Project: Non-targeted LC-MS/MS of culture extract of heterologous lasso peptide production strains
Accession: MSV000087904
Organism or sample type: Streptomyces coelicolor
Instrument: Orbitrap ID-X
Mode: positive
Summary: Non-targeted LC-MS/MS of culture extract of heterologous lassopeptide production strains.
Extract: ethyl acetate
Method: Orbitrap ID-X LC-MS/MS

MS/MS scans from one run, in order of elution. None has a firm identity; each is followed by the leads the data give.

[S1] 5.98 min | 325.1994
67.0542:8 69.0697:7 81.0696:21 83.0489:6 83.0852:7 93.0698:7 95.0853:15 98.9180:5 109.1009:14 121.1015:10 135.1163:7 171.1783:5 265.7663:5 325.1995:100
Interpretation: Small ions: 135.1163 C10H15+, 121.1015 C9H13+, 109.1009 C8H13+, 95.0853 C7H11+, 93.0698 C7H9+, 83.0852 C6H11+, 83.0489 C5H7O+, 81.0696 C6H9+, 69.0697 C5H9+, 67.0542 C5H7+. Tentative formulas, best first: C16H30NaO5+ (score 0.18, explains 82%).

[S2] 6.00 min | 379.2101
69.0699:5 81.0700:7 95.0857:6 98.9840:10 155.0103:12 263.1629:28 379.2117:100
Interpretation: Small ions: 95.0857 C7H11+, 81.0700 C6H9+, 69.0699 C5H9+.

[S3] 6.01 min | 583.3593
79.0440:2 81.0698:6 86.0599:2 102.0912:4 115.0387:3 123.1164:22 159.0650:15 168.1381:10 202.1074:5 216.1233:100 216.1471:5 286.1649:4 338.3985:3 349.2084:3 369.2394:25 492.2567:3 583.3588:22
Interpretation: Tentative formulas, best first: C30H51N2O9+ (score 0.58, explains 90%). If C30H51N2O9+: fragments: 369.2394 C19H33N2O5+, 286.1649 C14H24NO5+, 216.1233 C10H18NO4+, 202.1074 C9H16NO4+, 168.1381 C10H18NO+, 159.0650 C7H11O4+, 123.1164 C9H15+, 102.0912 C5H12NO+, 81.0698 C6H9+.

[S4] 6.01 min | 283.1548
57.0334:100[C3H5O+] 57.0698:6[C4H9+] 67.0540:11[C5H7+] 69.0698:5[C5H9+] 79.0539:8[C6H7+] 81.0697:16[C6H9+] 85.0646:9[C5H9O+ loss of C10H14O4] 91.0543:6[C7H7+ loss of C8H16O5] 93.0698:13[C7H9+ loss of C8H14O5] 95.0490:4 95.0852:12[C7H11+ loss of C8H12O5] 105.0701:5[C8H9+ loss of C7H14O5] 107.0854:10[C8H11+ loss of C7H12O5] 109.0648:6[C7H9O+ loss of C8H14O4] 109.1009:10[C8H13+ loss of C7H10O5] 111.0805:4[C7H11O+ loss of C8H12O4] 113.0594:10[C6H9O2+ loss of C9H14O3] 119.0852:13[C9H11+ loss of C6H12O5] 121.1015:6[C9H13+ loss of C6H10O5] 131.0854:6[C10H11+ loss of C5H12O5] 135.0804:4[C9H11O+ loss of C6H12O4] 135.1170:16[C10H15+ loss of C5H8O5] 145.1013:6[C11H13+ loss of C4H10O5] 147.0807:7[C10H11O+ loss of C5H12O4] 155.0703:4[C8H11O3+ loss of C7H12O2] 157.1014:4[C12H13+ loss of C3H10O5] 209.1191:4 247.1330:4[C15H19O3+ loss of 2 H2O]
Interpretation: C15H23O5+; most likely C15H22O5 as [M+H]+. No structure assigned.
Chance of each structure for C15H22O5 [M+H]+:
0.16 artemisinin, CC1CCC2C(C)C(=O)OC3OC4(C)CCC1C32OO4
0.03 CC1CCC2C(C)C(=O)OC23C2OOC(C)(CCC13)O2
0.81 none of these

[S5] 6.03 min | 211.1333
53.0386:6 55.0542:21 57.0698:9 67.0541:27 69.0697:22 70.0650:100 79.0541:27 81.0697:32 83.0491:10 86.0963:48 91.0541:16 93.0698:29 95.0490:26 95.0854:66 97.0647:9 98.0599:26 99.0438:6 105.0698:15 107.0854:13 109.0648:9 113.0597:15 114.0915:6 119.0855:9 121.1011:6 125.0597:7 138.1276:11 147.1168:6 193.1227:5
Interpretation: Small ions: 147.1168 C11H15+, 138.1276 C9H16N+, 125.0597 C7H9O2+, 121.1011 C9H13+, 119.0855 C9H11+, 113.0597 C6H9O2+, 109.0648 C7H9O+, 107.0854 C8H11+, 105.0698 C8H9+, 99.0438 C5H7O2+, 97.0647 C6H9O+, 95.0854 C7H11+, 95.0490 C6H7O+, 93.0698 C7H9+, 91.0541 C7H7+, 86.0963 C5H12N+, 83.0491 C5H7O+, 81.0697 C6H9+, 79.0541 C6H7+, 69.0697 C5H9+, 67.0541 C5H7+, 57.0698 C4H9+, 55.0542 C4H7+, 53.0386 C4H5+. Often a marker: 91.0541 (benzyl or tropylium), 86.0963 (leucine or isoleucine immonium); isomers are possible.

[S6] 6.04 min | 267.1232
55.0545:47[C4H7+] 57.0702:19[C4H9+] 67.0546:54[C5H7+] 69.0702:36[C5H9+ loss of C9H10O5] 71.0494:11[C4H7O+ loss of C10H12O4] 79.0547:21[C6H7+ loss of C8H12O5] 81.0703:67[C6H9+ loss of C8H10O5] 83.0496:35[C5H7O+ loss of C9H12O4] 83.0862:13[C6H11+ loss of C8H8O5] 91.0547:15[C7H7+ loss of C7H12O5] 93.0704:33[C7H9+ loss of C7H10O5] 95.0860:100[C7H11+ loss of C7H8O5] 97.0653:23[C6H9O+ loss of C8H10O4] 99.0446:11[C5H7O2+ loss of C9H12O3] 105.0705:17[C8H9+ loss of C6H10O5] 107.0861:22[C8H11+ loss of C6H8O5] 109.1019:71[C8H13+ loss of C6H6O5] 113.0600:8[C6H9O2+ loss of C8H10O3] 119.0864:26[C9H11+ loss of C5H8O5] 121.1022:12 123.0804:10[C8H11O+ loss of C6H8O4] 124.0874:8 131.0865:10 133.1022:14 137.0972:37 151.1493:25 175.1496:11 249.1877:25
Interpretation: C14H19O5+; most likely C14H18O5 as [M+H]+. No structure assigned.

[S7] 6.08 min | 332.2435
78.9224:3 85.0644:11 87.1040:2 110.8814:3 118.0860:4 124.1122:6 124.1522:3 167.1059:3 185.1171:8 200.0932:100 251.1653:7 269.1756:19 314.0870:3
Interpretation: Small ions: 124.1122 C8H14N+, 85.0644 C5H9O+.

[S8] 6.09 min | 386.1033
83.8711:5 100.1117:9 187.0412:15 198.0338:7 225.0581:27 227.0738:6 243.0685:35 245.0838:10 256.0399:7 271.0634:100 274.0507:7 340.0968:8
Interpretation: Small ions: 100.1117 C6H14N+. Tentative formulas, best first: C20H17FNO6+ (score 0.30, explains 95%); C15H20N3O7S+ (score 0.10, explains 95%).

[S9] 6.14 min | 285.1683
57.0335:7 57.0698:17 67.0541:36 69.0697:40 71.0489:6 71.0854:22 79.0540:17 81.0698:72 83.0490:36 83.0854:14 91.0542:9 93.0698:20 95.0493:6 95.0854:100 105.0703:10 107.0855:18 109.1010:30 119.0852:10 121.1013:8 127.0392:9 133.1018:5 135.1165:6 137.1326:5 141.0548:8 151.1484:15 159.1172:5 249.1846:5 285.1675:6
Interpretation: Small ions: 159.1172 C12H15+, 151.1484 C11H19+, 141.0548 C7H9O3+, 135.1165 C10H15+, 127.0392 C6H7O3+, 121.1013 C9H13+, 119.0852 C9H11+, 109.1010 C8H13+, 107.0855 C8H11+, 105.0703 C8H9+, 95.0854 C7H11+, 95.0493 C6H7O+, 93.0698 C7H9+, 91.0542 C7H7+, 83.0854 C6H11+, 83.0490 C5H7O+, 81.0698 C6H9+, 79.0540 C6H7+, 71.0854 C5H11+, 71.0489 C4H7O+, 69.0697 C5H9+, 67.0541 C5H7+, 57.0698 C4H9+, 57.0335 C3H5O+. Tentative formulas, best first: C13H26NaO5+ (score 0.09, explains 100%).

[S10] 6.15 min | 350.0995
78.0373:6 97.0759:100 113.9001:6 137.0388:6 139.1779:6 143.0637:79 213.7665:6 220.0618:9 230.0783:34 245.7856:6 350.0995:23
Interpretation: Tentative formulas, best first: C16H20N3O2S2+ (score 0.71, explains 70%). Top candidate: [M+H]+ of C16H19N3O2S2. If C16H20N3O2S2+: fragment formulas: 230.0783 C9H16N3S2+, 143.0637 C6H11N2S+, 97.0759 C5H9N2+, 78.0373 C2H8NS+.

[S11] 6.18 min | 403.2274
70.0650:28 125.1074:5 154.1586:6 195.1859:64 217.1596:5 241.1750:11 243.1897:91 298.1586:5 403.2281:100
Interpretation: Small ions: 154.1586 C10H20N+, 125.1074 C7H13N2+, 70.0650 C4H8N+. Often a marker: 70.0650 (proline immonium); isomers are possible.

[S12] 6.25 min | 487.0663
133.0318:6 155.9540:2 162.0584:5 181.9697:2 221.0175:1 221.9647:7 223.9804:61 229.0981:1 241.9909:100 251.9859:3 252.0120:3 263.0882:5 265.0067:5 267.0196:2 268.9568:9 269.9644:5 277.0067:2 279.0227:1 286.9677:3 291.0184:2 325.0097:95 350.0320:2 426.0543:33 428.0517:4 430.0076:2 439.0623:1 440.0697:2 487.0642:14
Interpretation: Tentative formulas, best first: C18H19N2O12S+ (score 0.22, explains 95%).

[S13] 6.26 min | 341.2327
67.0540:31[C5H7+] 79.0540:35[C6H7+] 81.0696:48[C6H9+] 83.0490:40[C5H7O+] 91.0540:27[C7H7+] 93.0697:36[C7H9+] 95.0853:37[C7H11+] 97.1010:34[C7H13+] 105.0697:18[C8H9+] 107.0854:32[C8H11+] 109.1010:26[C8H13+] 119.0853:24[C9H11+] 121.1012:30[C9H13+] 125.0961:20[C8H13O+] 133.1011:30[C10H13+] 135.1169:17[C10H15+] 141.0546:13[C7H9O3+] 143.0856:14[C11H11+ loss of C8H22O5] 145.1010:15[C11H13+ loss of C8H20O5] 147.1165:13[C11H15+ loss of C8H18O5] 161.0959:19[C11H13O+ loss of C8H20O4] 163.0750:31[C10H11O2+ loss of C9H22O3] 189.0911:14 189.1639:22[C14H21+ loss of C5H12O5] 197.1173:13[C11H17O3+ loss of C8H16O2] 207.1019:100 225.1127:21[C12H17O4+ loss of C7H16O] 323.2216:18[C19H31O4+ loss of H2O]
Interpretation: Tentative composition C19H33O5+.

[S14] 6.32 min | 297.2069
57.0697:100[C4H9+] 67.0540:15[C5H7+] 69.0695:7[C5H9+] 71.0490:5[C4H7O+] 79.0539:11[C6H7+] 81.0697:8[C6H9+] 85.1010:14[C6H13+] 93.0697:11[C7H9+] 95.0856:10[C7H11+] 105.0701:6[C8H9+ loss of C9H20O4] 107.0851:6[C8H11+ loss of C9H18O4] 109.0643:6[C7H9O+ loss of C10H20O3] 109.1009:12[C8H13+ loss of C9H16O4] 111.0803:4[C7H11O+ loss of C10H18O3] 113.0965:4[C7H13O+ loss of C10H16O3] 125.0954:5[C8H13O+ loss of C9H16O3] 127.1116:7[C8H15O+ loss of C9H14O3] 163.1484:7[C12H19+ loss of C5H10O4] 167.0703:16[C9H11O3+ loss of C8H18O] 253.3017:5 259.8739:4 275.7887:5
Interpretation: C17H29O4+; most likely C17H28O4 as [M+H]+. No structure assigned.

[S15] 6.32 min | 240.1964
55.0178:20[C3H3O+ loss of C11H23NO] 55.0542:100[C4H7+ loss of C10H19NO2] 57.0334:25[C3H5O+ loss of C11H21NO] 57.0698:16[C4H9+ loss of C10H17NO2] 67.0541:56[C5H7+ loss of C9H19NO2] 69.0697:28[C5H9+ loss of C9H17NO2] 79.0541:32[C6H7+ loss of C8H19NO2] 81.0698:54[C6H9+ loss of C8H17NO2] 82.0731:17 83.0490:14[C5H7O+ loss of C9H19NO] 83.0853:23[C6H11+ loss of C8H15NO2] 91.0542:16[C7H7+ loss of C7H19NO2] 93.0697:28[C7H9+ loss of C7H17NO2] 95.0854:40[C7H11+ loss of C7H15NO2] 96.0887:17 97.0284:10[C5H5O2+ loss of C9H21N] 97.1011:18[C7H13+ loss of C7H13NO2] 98.0600:12 99.0440:12[C5H7O2+ loss of C9H19N] 105.0697:14[C8H9+ loss of C6H17NO2] 107.0854:41[C8H11+ loss of C6H15NO2] 109.0647:13[C7H9O+ loss of C7H17NO] 109.1012:25[C8H13+ loss of C6H13NO2] 125.0961:22[C8H13O+ loss of C6H13NO] 143.0339:21 153.0545:13 157.1051:10 171.1214:18
Interpretation: Tentative composition C14H26NO2+.

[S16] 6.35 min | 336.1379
70.0651:11[C4H8N+] 73.0106:13[C3H5S+] 85.0760:25[C4H9N2+] 100.0215:7[C4H6NS+] 100.0757:25[C5H10NO+] 102.0372:6[C4H8NS+] 111.0917:8[C6H11N2+] 114.0374:7[C5H8NS+] 117.0482:7[C4H9N2S+] 119.0492:8[C8H7O+] 121.0285:100[C7H5O2+] 126.0372:10[C6H8NS+] 130.0321:5[C5H8NOS+] 131.0640:9[C5H11N2S+] 132.0480:13[C5H10NOS+] 140.0530:15[C7H10NS+ loss of C9H12N2O3] 146.0621:19 153.1024:16[C8H13N2O+ loss of C8H9NO2S] 156.0484:7[C7H10NOS+ loss of C9H12N2O2] 157.0797:17[C7H13N2S+ loss of C9H9NO3] 164.0713:6[C9H10NO2+ loss of C7H12N2OS] 168.0483:6[C8H10NOS+ loss of C8H12N2O2] 173.0748:67[C7H13N2OS+ loss of C9H9NO2] 174.0555:7[C10H8NO2+ loss of C6H14N2OS] 199.0906:99[C9H15N2OS+ loss of C7H7NO2] 205.0977:10[C11H13N2O2+ loss of C5H9NOS] 216.1173:19 336.1400:6[C16H22N3O3S+ (precursor)]
Interpretation: [M+H]+ of C16H21N3O3S; a weak lead is Spoxazomicin A, CC(=O)NCC1CSC(C2COC(c3ccccc3O)=N2)N1C or something close to it.
Chance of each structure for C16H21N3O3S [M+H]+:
0.42 Spoxazomicin A, CC(=O)NCC1CSC(C2COC(c3ccccc3O)=N2)N1C
0.58 none of these

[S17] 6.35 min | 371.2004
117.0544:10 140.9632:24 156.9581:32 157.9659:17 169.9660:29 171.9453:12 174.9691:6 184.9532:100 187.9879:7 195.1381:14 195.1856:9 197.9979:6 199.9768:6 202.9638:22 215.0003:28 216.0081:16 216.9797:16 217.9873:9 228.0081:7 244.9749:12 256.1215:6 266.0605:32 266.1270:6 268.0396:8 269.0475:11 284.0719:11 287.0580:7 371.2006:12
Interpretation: Small ions: 117.0544 C5H9O3+.

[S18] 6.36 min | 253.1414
55.0542:68[C4H7+ loss of C8H15NaO4] 57.0698:17[C4H9+ loss of C8H13NaO4] 67.0541:63[C5H7+ loss of C7H15NaO4] 69.0698:39[C5H9+ loss of C7H13NaO4] 71.0490:26[C4H7O+ loss of C8H15NaO3] 79.0541:34[C6H7+ loss of C6H15NaO4] 81.0698:100[C6H9+ loss of C6H13NaO4] 83.0490:74[C5H7O+ loss of C7H15NaO3] 83.0855:11[C6H11+ loss of C6H11NaO4] 91.0541:16[C7H7+ loss of C5H15NaO4] 93.0698:33[C7H9+ loss of C5H13NaO4] 95.0854:79[C7H11+ loss of C5H11NaO4] 97.0647:44[C6H9O+ loss of C6H13NaO3] 99.0440:16[C5H7O2+ loss of C7H15NaO2] 105.0701:14[C8H9+ loss of C4H13NaO4] 107.0854:18[C8H11+ loss of C4H11NaO4] 109.1010:11[C8H13+ loss of C4H9NaO4] 119.0855:13[C9H11+ loss of C3H11NaO4] 121.1012:14[C9H13+ loss of C3H9NaO4] 135.1172:9[C10H15+ loss of C2H7NaO4] 137.1326:27[C10H17+ loss of C2H5NaO4] 141.0546:9[C7H9O3+ loss of C5H13NaO] 153.0546:9 161.1327:11[C12H17+ loss of H5NaO4] 167.0705:15 188.9853:13 235.1702:19 253.1425:12[C12H22NaO4+ (precursor)]
Interpretation: Tentative composition C12H22NaO4+. This spectrum alone may not be enough to confirm it.

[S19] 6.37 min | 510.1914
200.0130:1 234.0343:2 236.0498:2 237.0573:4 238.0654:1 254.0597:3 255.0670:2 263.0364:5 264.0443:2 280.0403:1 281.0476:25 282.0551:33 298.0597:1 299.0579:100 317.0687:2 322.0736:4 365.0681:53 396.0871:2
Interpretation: Tentative formulas, best first: C23H32N3O8S+ (score 0.32, explains 100%).
